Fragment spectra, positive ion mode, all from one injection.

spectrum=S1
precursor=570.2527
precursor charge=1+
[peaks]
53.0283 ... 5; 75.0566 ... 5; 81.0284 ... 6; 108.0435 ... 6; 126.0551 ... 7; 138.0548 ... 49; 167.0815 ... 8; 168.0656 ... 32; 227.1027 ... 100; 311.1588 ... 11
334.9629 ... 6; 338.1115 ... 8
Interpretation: By mass alone: 168.0656 C8H10NO3+, 167.0815 C8H11N2O2+, 138.0548 C7H8NO2+, 126.0551 C6H8NO2+. Formula: undetermined. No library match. RT 55 s.

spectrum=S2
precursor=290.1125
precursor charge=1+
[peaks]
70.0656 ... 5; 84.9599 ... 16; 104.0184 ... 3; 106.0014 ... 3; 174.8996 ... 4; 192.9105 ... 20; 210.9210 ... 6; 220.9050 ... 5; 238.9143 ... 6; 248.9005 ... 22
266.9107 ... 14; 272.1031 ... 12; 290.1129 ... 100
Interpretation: Neutral losses: H2O to 272.1031. By mass alone: 70.0656 C4H8N+. Possible markers: 70.0656 (proline immonium). Formula: undetermined. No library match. RT 138 s.

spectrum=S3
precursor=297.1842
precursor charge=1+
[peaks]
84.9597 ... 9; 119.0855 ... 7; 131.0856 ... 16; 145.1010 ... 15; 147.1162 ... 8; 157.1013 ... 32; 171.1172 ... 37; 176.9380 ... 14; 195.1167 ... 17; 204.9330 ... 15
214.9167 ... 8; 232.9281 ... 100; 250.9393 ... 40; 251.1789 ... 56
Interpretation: The ion is C20H25O2+. RT 185 s.
Peak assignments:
- m/z 119.0855 C9H11+
- m/z 131.0856 C10H11+
- m/z 145.1010 C11H13+
- m/z 147.1162 C11H15+
- m/z 157.1013 C12H13+
- m/z 171.1172 C13H15+
- m/z 195.1167 C15H15+
- m/z 251.1789 C19H23+

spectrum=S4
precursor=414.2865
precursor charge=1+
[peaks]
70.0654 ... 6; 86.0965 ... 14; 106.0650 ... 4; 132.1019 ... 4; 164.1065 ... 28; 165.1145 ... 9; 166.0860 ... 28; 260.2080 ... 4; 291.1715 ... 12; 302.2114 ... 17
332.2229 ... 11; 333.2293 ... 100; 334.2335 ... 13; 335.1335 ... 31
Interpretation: By mass alone: 86.0965 C5H12N+, 70.0654 C4H8N+. Formula: undetermined. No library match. RT 183 s.

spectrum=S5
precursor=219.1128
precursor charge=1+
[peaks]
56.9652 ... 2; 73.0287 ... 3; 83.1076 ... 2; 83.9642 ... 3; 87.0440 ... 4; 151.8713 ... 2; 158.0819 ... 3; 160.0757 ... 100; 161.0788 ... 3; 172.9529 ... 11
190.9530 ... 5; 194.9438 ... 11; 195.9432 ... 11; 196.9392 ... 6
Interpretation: [M+H]+ of C12H14N2O2; a weak lead is N-Acetylserotonin, CC(=O)NCCc1c[nH]c2ccc(O)cc12 or something close to it. Likely class: Indoles and derivatives. RT 112 s.
Peak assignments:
- m/z 160.0757 C10H10NO+
Structure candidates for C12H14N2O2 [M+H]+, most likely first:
- N-Acetylserotonin, CC(=O)NCCc1c[nH]c2ccc(O)cc12 (0.25)
- none of these (0.75)

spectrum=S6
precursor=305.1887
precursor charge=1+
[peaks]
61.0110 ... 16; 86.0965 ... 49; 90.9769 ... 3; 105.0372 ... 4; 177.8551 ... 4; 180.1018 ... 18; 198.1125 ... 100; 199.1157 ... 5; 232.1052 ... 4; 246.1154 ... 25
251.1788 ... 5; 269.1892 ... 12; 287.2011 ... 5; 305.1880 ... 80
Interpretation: Neutral losses: C3H9N to 246.1154. By mass alone: 86.0965 C5H12N+. Possible markers: 86.0965 (leucine or isoleucine immonium). Candidate ion formulas, none certain: C14H29N2O3S+ 0.10. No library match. RT 144 s.

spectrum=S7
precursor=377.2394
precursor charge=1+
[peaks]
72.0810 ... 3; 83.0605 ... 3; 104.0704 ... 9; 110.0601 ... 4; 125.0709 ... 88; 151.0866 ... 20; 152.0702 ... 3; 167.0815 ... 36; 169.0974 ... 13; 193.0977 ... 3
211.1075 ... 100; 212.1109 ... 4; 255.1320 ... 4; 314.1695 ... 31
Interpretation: By mass alone: 169.0974 C8H13N2O2+, 167.0815 C8H11N2O2+, 151.0866 C8H11N2O+, 125.0709 C6H9N2O+, 104.0704 C4H10NO2+. Candidate ion formulas, none certain: C16H33N4O6+ 0.09. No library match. RT 25 s.

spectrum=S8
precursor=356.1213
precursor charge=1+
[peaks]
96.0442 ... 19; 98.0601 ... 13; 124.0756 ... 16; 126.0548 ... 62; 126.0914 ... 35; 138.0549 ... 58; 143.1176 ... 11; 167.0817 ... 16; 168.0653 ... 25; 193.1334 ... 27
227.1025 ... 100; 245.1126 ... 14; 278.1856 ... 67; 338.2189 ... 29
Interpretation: By mass alone: 168.0653 C8H10NO3+, 167.0817 C8H11N2O2+, 143.1176 C7H15N2O+, 138.0549 C7H8NO2+, 126.0914 C7H12NO+, 126.0548 C6H8NO2+, 124.0756 C7H10NO+, 98.0601 C5H8NO+, 96.0442 C5H6NO+. Formula: undetermined. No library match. RT 22 s.

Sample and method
Sample origin: Mus musculus
Mass spectrometer: Q Exactive
Preparation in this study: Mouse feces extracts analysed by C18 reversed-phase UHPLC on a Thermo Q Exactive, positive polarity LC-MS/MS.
Run details: material: feces; genotype: Fpr1 knockout; medium: high-fat diet
Project: SEED - Fpr1
